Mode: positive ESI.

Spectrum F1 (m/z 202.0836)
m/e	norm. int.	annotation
69.070	0.03
79.054	0.06	C6H7+
81.057	0.02
81.070	0.07	C6H9+
82.065	0.08	C5H8N+
86.096	0.02
91.055	0.03
96.081	1.00	C6H10N+
97.084	0.11
124.076	0.48	C7H10NO+
125.079	0.07
130.065	0.02
180.034	0.02
Which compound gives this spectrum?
C10H13NNaO2+; most likely C10H13NO2 as [M+Na]+. No structure assigned. This ion alone may not settle the call. tR 558 s.

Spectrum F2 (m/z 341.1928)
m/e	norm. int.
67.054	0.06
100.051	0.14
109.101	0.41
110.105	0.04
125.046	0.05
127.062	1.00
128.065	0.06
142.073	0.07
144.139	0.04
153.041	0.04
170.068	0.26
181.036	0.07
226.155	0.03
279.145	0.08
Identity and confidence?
By mass alone: 109.101 C8H13+, 100.051 C3H6N3O+, 67.054 C5H7+. Ranked ion formulas (unconfirmed): C14H25N6O4+ (score 0.36, explains 87%). tR 575 s.

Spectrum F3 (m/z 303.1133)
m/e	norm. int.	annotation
112.076	0.10	C6H10NO+
124.076	0.08	C7H10NO+
138.091	0.02	C8H12NO+
139.061	0.03
158.064	0.03	C7H12NOS+
162.092	0.14	C10H12NO+
180.102	0.40	C10H14NO2+
181.105	0.04
182.115	0.03	C8H17NNaO2+
203.093	0.08
245.103	0.02
245.130	0.02	C14H17N2O2+
262.155	0.13
303.114	1.00	C14H20N2NaO2S+ (precursor)
What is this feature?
Tentative composition C14H20N2NaO2S+. This ion alone may not settle the call. tR 565 s.

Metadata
Species: Streptomyces
Acquired on: maXis
Study design: Paired omics dataset of Pseudomonas, Streptomyces and Nocardia strains grown in different media, with medium controls and blanks. Metabolites were profiled by LC-MS for molecular networking.
Preparation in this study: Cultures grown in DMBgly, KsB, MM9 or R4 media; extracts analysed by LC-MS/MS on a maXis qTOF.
Sample metadata: medium: R4; strain: SW4
Dataset: Dataset Creation from GNPS Molcular Networking - Pseudomonas, streptomycetes, and Nocardia spp.
Repository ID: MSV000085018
